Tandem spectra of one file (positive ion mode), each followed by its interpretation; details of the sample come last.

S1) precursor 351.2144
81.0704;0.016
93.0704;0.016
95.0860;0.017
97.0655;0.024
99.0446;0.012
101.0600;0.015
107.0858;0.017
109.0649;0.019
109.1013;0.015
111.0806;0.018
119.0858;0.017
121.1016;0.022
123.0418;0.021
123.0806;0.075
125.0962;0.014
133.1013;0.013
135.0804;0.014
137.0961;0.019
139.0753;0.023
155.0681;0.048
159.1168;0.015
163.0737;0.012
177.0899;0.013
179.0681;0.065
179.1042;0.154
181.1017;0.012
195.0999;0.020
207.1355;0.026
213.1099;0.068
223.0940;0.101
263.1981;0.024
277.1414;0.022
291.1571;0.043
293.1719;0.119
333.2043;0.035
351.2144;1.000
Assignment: Neutral losses: H2O to 333.2043. Low-mass fragments fit 159.1168 C12H15+, 135.0804 C9H11O+, 133.1013 C10H13+, 125.0962 C8H13O+, 119.0858 C9H11+, 111.0806 C7H11O+, 109.1013 C8H13+, 109.0649 C7H9O+, 107.0858 C8H11+, 101.0600 C5H9O2+, 99.0446 C5H7O2+, 97.0655 C6H9O+, 95.0860 C7H11+, 93.0704 C7H9+, 81.0704 C6H9+. Retention 7.3 min.

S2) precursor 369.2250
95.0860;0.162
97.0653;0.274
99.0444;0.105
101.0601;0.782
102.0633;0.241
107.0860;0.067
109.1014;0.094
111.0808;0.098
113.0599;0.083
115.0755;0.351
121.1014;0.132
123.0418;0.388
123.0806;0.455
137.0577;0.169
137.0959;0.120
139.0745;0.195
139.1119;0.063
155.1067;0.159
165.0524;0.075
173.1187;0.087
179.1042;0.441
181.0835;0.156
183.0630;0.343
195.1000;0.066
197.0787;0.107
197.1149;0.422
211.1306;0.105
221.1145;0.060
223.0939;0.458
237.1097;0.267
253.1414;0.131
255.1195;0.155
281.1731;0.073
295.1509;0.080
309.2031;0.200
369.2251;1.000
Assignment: Low-mass fragments fit 155.1067 C9H15O2+, 139.1119 C9H15O+, 115.0755 C6H11O2+, 113.0599 C6H9O2+, 111.0808 C7H11O+, 109.1014 C8H13+, 107.0860 C8H11+, 101.0601 C5H9O2+, 99.0444 C5H7O2+, 97.0653 C6H9O+, 95.0860 C7H11+. Retention 7.0 min.

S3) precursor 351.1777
90.9772;0.048
95.0861;0.051 [C7H11+]
97.0652;0.078 [C6H9O+]
99.0444;0.039 [C5H7O2+]
101.0601;0.349 [C5H9O2+]
107.0856;0.062 [C8H11+]
109.1016;0.044 [C8H13+]
111.0811;0.054 [C7H11O+]
119.0857;0.046 [C9H11+]
121.1012;0.070
123.0419;0.082 [C5H8NaO2+]
123.0806;0.227
133.1015;0.038 [C10H13+]
137.0965;0.062
139.0751;0.076 [C8H11O2+]
159.1169;0.042 [C12H15+]
165.0905;0.052 [C10H13O2+]
175.1118;0.038 [C12H15O+]
179.0681;0.492 [C8H12NaO3+]
179.1043;0.927 [C9H16NaO2+]
193.0846;0.042 [C9H14NaO3+]
213.1102;0.059 [C9H18NaO4+]
223.0941;0.507 [C10H16NaO4+]
233.1141;0.053
277.1408;0.072 [C14H22NaO4+ (loss of C3H6O2)]
291.1561;0.162
293.1372;0.048 [C14H22NaO5+ (loss of C3H6O)]
293.1727;0.244 [C15H26NaO4+ (loss of C2H2O2)]
333.2043;0.068
351.1772;1.000 [C17H28NaO6+ precursor]
Assignment: Likely formula C17H28O6 ([M+Na]+, ion C17H28NaO6+). Retention 7.1 min.

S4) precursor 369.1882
89.0603;0.066 [C4H9O2+]
93.0702;0.066 [C7H9+]
95.0859;0.136 [C7H11+]
97.0653;0.242 [C6H9O+]
99.0445;0.086 [C5H7O2+]
101.0601;0.313 [C5H9O2+]
102.0634;0.103
107.0862;0.075 [C8H11+]
109.1013;0.113 [C8H13+]
111.0808;0.081 [C7H11O+]
115.0756;0.237 [C6H11O2+]
119.0858;0.063 [C9H11+]
121.1015;0.141
123.0419;0.300 [C5H8NaO2+]
123.0806;0.472
125.0208;0.079 [C4H6NaO3+]
135.0786;0.120 [C7H12NaO+]
137.0574;0.175 [C6H10NaO2+]
137.0960;0.127
139.0748;0.111 [C8H11O2+]
155.1067;0.081 [C9H15O2+]
163.0734;0.100 [C8H12NaO2+]
165.0524;0.065 [C7H10NaO3+]
177.0887;0.430 [C9H14NaO2+]
179.1044;0.510 [C9H16NaO2+]
181.0836;0.174 [C8H14NaO3+]
183.0628;0.305 [C7H12NaO4+]
184.1413;0.078
197.0789;0.152 [C8H14NaO4+]
197.1148;0.093 [C9H18NaO3+]
223.0939;0.426 [C10H16NaO4+]
235.1305;0.081 [C12H20NaO3+]
237.1097;0.322 [C11H18NaO4+]
253.1407;0.097 [C12H22NaO4+]
295.1522;0.188 [C14H24NaO5+ (loss of C3H6O2)]
369.1875;1.000 [C17H30NaO7+ precursor]
Assignment: Likely formula C17H30O7 ([M+Na]+, ion C17H30NaO7+). Retention 7.1 min.

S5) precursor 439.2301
97.0652;0.194 [C6H9O+]
101.0603;0.100 [C5H9O2+]
109.0653;0.127 [C7H9O+]
109.1017;0.130 [C8H13+]
111.0807;0.093 [C7H11O+]
115.0757;0.104 [C6H11O2+]
119.0861;0.136 [C9H11+]
121.0631;0.146 [C6H10NaO+]
123.0418;0.399 [C5H8NaO2+]
123.0806;0.387
137.0575;0.165 [C6H10NaO2+]
163.0737;0.093 [C8H12NaO2+]
177.0890;0.102 [C9H14NaO2+]
179.1044;0.818 [C9H16NaO2+]
183.0633;0.108 [C7H12NaO4+]
193.0839;0.189 [C9H14NaO3+]
195.0994;0.136 [C9H16NaO3+]
207.0999;0.268 [C10H16NaO3+]
209.0783;0.582 [C9H14NaO4+]
211.0942;0.106 [C9H16NaO4+]
221.1154;0.123 [C11H18NaO3+]
223.0937;0.787 [C10H16NaO4+]
235.1302;0.447 [C12H20NaO3+]
237.1094;0.133 [C11H18NaO4+]
249.1097;0.093 [C12H18NaO4+]
251.1266;0.115 [C12H20NaO4+]
253.1406;0.135 [C12H22NaO4+]
267.1200;1.000 [C12H20NaO5+]
281.1355;0.192
291.1931;0.148 [C16H28NaO3+]
295.1521;0.103 [C14H24NaO5+]
307.1531;0.139 [C15H24NaO5+]
351.1762;0.267
365.1950;0.128 [C18H30NaO6+ (loss of C3H6O2)]
379.2087;0.219
421.2610;0.097
Assignment: Likely formula C21H36O8 ([M+Na]+, ion C21H36NaO8+). Retention 7.0 min.

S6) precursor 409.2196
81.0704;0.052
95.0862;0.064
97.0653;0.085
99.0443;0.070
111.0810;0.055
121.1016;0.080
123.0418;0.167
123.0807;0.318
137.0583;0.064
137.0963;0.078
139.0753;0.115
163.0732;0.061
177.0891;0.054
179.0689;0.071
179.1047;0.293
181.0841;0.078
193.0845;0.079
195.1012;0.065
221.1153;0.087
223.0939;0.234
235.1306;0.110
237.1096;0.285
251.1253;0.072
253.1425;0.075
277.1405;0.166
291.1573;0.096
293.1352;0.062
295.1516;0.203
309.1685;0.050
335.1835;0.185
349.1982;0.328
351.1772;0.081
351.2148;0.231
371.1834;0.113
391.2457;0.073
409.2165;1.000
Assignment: Low-mass fragments fit 111.0810 C7H11O+, 99.0443 C5H7O2+, 97.0653 C6H9O+, 95.0862 C7H11+, 81.0704 C6H9+. Retention 7.2 min.

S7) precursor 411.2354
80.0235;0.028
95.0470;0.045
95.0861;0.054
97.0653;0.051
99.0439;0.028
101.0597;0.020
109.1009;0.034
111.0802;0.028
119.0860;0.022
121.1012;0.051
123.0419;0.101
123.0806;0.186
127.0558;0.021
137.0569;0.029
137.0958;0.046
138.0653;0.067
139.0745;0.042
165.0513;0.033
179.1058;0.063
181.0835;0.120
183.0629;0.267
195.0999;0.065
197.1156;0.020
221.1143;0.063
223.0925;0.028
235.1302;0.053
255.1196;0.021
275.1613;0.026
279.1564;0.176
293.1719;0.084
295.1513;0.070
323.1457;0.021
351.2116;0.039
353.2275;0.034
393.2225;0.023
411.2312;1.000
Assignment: Low-mass fragments fit 119.0860 C9H11+, 111.0802 C7H11O+, 109.1009 C8H13+, 101.0597 C5H9O2+, 99.0439 C5H7O2+, 97.0653 C6H9O+, 95.0861 C7H11+. Retention 6.9 min.

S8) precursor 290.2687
85.1017;0.006 [C6H13+]
88.0763;0.034 [C4H10NO+]
90.9772;0.010
95.0861;0.008 [C7H11+]
106.0867;0.015 [C4H12NO2+]
107.0861;0.008 [C8H11+]
109.1016;0.010 [C8H13+]
111.0444;0.009
111.0805;0.010 [C7H11O+]
114.0917;0.022 [C6H12NO+]
123.0808;0.012
125.0966;0.008 [C8H13O+]
132.1020;0.117 [C6H14NO2+]
138.1278;0.021 [C9H16N+]
150.1124;0.145 [C6H16NO3+]
153.0912;0.007
171.1014;0.019
195.1383;0.011
209.1536;0.007
214.2158;0.006
237.1489;0.007
246.2425;0.049 [C14H32NO2+ (loss of C2H4O)]
272.1096;0.012
290.2693;1.000 [C16H36NO3+ precursor]
Assignment: Likely formula C16H36NO3 ([M]+, ion C16H36NO3+). Retention 7.1 min.
Possible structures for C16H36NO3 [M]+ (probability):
- decyl-tris(2-hydroxyethyl)azanium, CCCCCCCCCC[N+](CCO)(CCO)CCO, p=50%
- not listed, p=50%

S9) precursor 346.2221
75.0447;0.108 [C3H7O2+]
93.0704;0.090 [C7H9+]
95.0860;1.000 [C7H11+]
97.0652;0.537 [C6H9O+]
99.0445;0.160 [C5H7O2+]
101.0601;0.162 [C5H9O2+]
107.0860;0.060 [C8H11+]
109.1015;0.203 [C8H13+]
111.0807;0.313 [C7H11O+]
113.0601;0.048 [C6H9O2+]
115.0756;0.065 [C6H11O2+]
117.0549;0.125 [C5H9O3+]
119.0858;0.043 [C9H11+]
121.1013;0.127
123.0807;0.229
125.0963;0.046 [C8H13O+]
137.0961;0.215
139.0753;0.047 [C8H11O2+]
Assignment: Likely formula C17H28O6 ([M+NH4]+, ion C17H32NO6+). Retention 7.1 min.

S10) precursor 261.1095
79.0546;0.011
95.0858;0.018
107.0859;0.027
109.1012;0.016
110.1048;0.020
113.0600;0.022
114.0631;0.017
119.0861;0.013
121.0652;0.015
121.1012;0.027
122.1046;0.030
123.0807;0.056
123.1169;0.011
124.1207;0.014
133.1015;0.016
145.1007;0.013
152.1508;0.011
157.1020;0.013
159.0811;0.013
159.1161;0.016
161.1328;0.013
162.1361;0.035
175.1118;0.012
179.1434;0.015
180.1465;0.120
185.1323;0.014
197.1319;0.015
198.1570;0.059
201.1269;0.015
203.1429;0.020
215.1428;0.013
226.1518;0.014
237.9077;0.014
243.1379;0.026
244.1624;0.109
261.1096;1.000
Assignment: Likely formula C13H18O4 ([M+Na]+, ion C13H18NaO4+). Retention 7.2 min.

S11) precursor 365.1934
81.0704;0.022 [C6H9+]
95.0859;0.031 [C7H11+]
97.0653;0.079 [C6H9O+]
98.0684;0.028
99.0445;0.044 [C5H7O2+]
101.0601;0.035 [C5H9O2+]
109.0650;0.022 [C7H9O+]
109.1013;0.024 [C8H13+]
111.0806;0.032 [C7H11O+]
113.0601;0.050 [C6H9O2+]
114.0630;0.027
121.1016;0.029
123.0417;0.042 [C5H8NaO2+]
123.0807;0.081
137.0577;0.022 [C6H10NaO2+]
137.0960;0.021
163.0733;0.040 [C8H12NaO2+]
179.0678;0.023 [C8H12NaO3+]
179.1043;0.041 [C9H16NaO2+]
181.0841;0.021 [C8H14NaO3+]
193.0838;0.116 [C9H14NaO3+]
195.0994;0.024 [C9H16NaO3+]
207.0997;0.024 [C10H16NaO3+]
209.0784;0.062 [C9H14NaO4+]
219.1356;0.043 [C12H20NaO2+]
223.0945;0.024 [C10H16NaO4+]
251.1249;0.025 [C12H20NaO4+]
265.1409;0.026 [C13H22NaO4+]
277.1409;0.020 [C14H22NaO4+ (loss of C4H8O2)]
277.1772;0.091 [C15H26NaO3+ (loss of C3H4O3)]
291.1564;0.020 [C15H24NaO4+ (loss of C3H6O2)]
305.1719;0.033
307.1516;0.151 [C15H24NaO5+ (loss of C3H6O)]
329.1728;0.021
347.1830;0.074 [C18H28NaO5+ (loss of H2O)]
365.1926;1.000 [C18H30NaO6+ precursor]
Assignment: Ion formula probably C18H30NaO6+. Retention 7.2 min.

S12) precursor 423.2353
95.0860;0.026 [C7H11+]
97.0652;0.032 [C6H9O+]
99.0445;0.019 [C5H7O2+]
107.0859;0.020 [C8H11+]
111.0811;0.022 [C7H11O+]
121.1019;0.018
123.0415;0.041 [C5H8NaO2+]
123.0807;0.073
137.0577;0.030 [C6H10NaO2+]
137.0962;0.022
151.0749;0.019 [C9H11O2+]
163.0733;0.020 [C8H12NaO2+]
179.1047;0.049 [C9H16NaO2+]
181.0836;0.026 [C8H14NaO3+]
193.0837;0.149 [C9H14NaO3+]
195.0993;0.021 [C9H16NaO3+]
221.1157;0.023 [C11H18NaO3+]
223.0938;0.089 [C10H16NaO4+]
233.1139;0.018
235.1308;0.023 [C12H20NaO3+]
237.1096;0.026 [C11H18NaO4+]
251.1252;0.202 [C12H20NaO4+]
253.1404;0.022
265.1415;0.029 [C13H22NaO4+]
277.1412;0.021 [C14H22NaO4+]
279.1582;0.022 [C14H24NaO4+]
291.1564;0.026 [C15H24NaO4+]
295.1507;0.045
309.1681;0.029 [C15H26NaO5+]
335.1817;0.040
335.2217;0.029 [C20H31O4+ (loss of CH5NaO3)]
349.1992;0.023 [C18H30NaO5+ (loss of C3H6O2)]
363.2168;0.055 [C21H31O5+ (loss of H5NaO2)]
365.1944;0.028 [C18H30NaO6+ (loss of C3H6O)]
405.2242;0.050
423.2349;1.000 [C21H36NaO7+ precursor]
Assignment: Likely formula C21H36O7 ([M+Na]+, ion C21H36NaO7+). Retention 7.0 min.

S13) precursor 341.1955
79.0548;0.109 [C6H7+]
81.0705;0.097 [C6H9+]
91.0549;0.080 [C7H7+]
93.0703;0.113 [C7H9+]
95.0860;0.414 [C7H11+]
97.0652;1.000 [C6H9O+]
99.0445;0.287 [C5H7O2+]
101.0603;0.193 [C5H9O2+]
105.0701;0.080 [C8H9+]
107.0861;0.133 [C8H11+]
109.0650;0.224 [C7H9O+]
109.1016;0.298 [C8H13+]
111.0444;0.162 [C6H7O2+]
111.0808;0.149 [C7H11O+]
113.0600;0.103 [C6H9O2+]
115.0757;0.289 [C6H11O2+]
119.0857;0.151 [C9H11+]
121.1013;0.446
123.0418;0.098
123.0807;0.679
125.0597;0.126 [C7H9O2+]
125.0961;0.082 [C8H13O+]
137.0963;0.316
139.0756;0.145 [C8H11O2+]
139.1115;0.205 [C9H15O+]
141.0905;0.127 [C8H13O2+]
153.0909;0.095 [C9H13O2+]
154.1227;0.084
159.1170;0.091 [C12H15+]
163.1120;0.078 [C11H15O+]
165.0908;0.113 [C10H13O2+]
169.0861;0.220 [C9H13O3+]
177.1276;0.092 [C12H17O+]
179.1066;0.131 [C11H15O2+]
255.1202;0.171
341.1934;0.100 [C18H29O6+ precursor]
Assignment: Ion formula probably C18H29O6+. Retention 7.0 min.

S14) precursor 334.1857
79.0549;0.146 [C6H7+]
81.0705;0.128 [C6H9+]
85.0655;0.099 [C5H9O+]
91.0548;0.053 [C7H7+]
93.0705;0.133 [C7H9+]
95.0499;0.076 [C6H7O+]
95.0860;0.337 [C7H11+]
97.0652;1.000 [C6H9O+]
99.0446;0.186 [C5H7O2+]
99.0810;0.113 [C6H11O+]
101.0601;0.500 [C5H9O2+]
107.0859;0.079 [C8H11+]
109.0650;0.248 [C7H9O+]
109.1014;0.078 [C8H13+]
111.0444;0.158 [C6H7O2+]
111.0807;0.215 [C7H11O+]
113.0600;0.648 [C6H9O2+]
115.0756;0.239 [C6H11O2+]
121.0652;0.082 [C8H9O+]
121.1016;0.077
123.0806;0.262
125.0601;0.084 [C7H9O2+]
125.0964;0.054 [C8H13O+]
127.0758;0.067 [C7H11O2+]
131.0702;0.299 [C6H11O3+]
137.0956;0.110
141.0911;0.065 [C8H13O2+]
149.0600;0.212 [C9H9O2+]
165.0913;0.048 [C10H13O2+]
167.0705;0.052 [C9H11O3+]
169.0856;0.154 [C9H13O3+]
171.1017;0.093 [C9H15O3+]
293.1391;0.047
293.1737;0.058
311.1193;0.054
Assignment: Likely formula C15H24O7 ([M+NH4]+, ion C15H28NO7+). Retention 7.0 min.
Possible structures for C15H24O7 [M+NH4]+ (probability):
- CC1(C)OCC(C2OC(C)(C)OC2C2OC(C)(C)OC2=O)O1, p=11%
- not listed, p=89%

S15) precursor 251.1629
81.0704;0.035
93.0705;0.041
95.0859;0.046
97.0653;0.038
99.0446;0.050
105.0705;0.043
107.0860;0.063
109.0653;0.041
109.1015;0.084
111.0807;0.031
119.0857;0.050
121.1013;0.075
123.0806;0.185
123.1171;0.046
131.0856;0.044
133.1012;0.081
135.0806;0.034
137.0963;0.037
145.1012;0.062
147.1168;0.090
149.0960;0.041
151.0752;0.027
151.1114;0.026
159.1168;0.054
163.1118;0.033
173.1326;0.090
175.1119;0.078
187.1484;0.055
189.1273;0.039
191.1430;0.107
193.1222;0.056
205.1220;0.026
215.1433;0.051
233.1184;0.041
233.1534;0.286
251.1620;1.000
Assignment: Neutral losses: H2O to 233.1534, 2 H2O to 215.1433, C2H4O2 to 191.1430, CH2O2 + H2O to 187.1484. Low-mass fragments fit 173.1326 C13H17+, 163.1118 C11H15O+, 159.1168 C12H15+, 149.0960 C10H13O+, 147.1168 C11H15+, 145.1012 C11H13+, 135.0806 C9H11O+, 133.1012 C10H13+, 131.0856 C10H11+, 123.1171 C9H15+, 119.0857 C9H11+, 111.0807 C7H11O+, 109.1015 C8H13+, 109.0653 C7H9O+, 107.0860 C8H11+, 105.0705 C8H9+, 99.0446 C5H7O2+, 97.0653 C6H9O+, 95.0859 C7H11+, 93.0705 C7H9+, 81.0704 C6H9+. Retention 7.0 min.

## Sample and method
Source given for the study: environmental samples
Acquired on: Q Exactive
Method: positive mode
Project: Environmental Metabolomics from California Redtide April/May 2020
